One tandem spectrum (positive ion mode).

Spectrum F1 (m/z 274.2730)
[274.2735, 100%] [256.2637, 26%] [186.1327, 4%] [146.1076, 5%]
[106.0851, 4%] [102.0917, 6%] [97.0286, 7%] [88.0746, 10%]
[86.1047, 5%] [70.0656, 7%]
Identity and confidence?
[M+H]+ of C16H35NO2; a weak lead is Lauryldiethanolamine, CCCCCCCCCCCCN(CCO)CCO or something close to it. Likely class: Organonitrogen compounds.
Candidates, with the chance of each: Lauryldiethanolamine, CCCCCCCCCCCCN(CCO)CCO as [M+H]+ 0.39; Palmitic acid, CCCCCCCCCCCCCCCC(=O)O as [M+NH4]+ 0.05; none of these 0.56
Assigned peaks: 70.0656 C4H8N+; 88.0746 C4H10NO+; 102.0917 C5H12NO+; 256.2637 C16H34NO+ loss of H2O; 274.2735 C16H36NO2+ precursor

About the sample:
Organism or sample type: Homo sapiens
Acquired on: 6545 Q-TOF LC/MS
Project: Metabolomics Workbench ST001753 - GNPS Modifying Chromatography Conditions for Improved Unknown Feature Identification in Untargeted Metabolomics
Tags: GNPS
Repository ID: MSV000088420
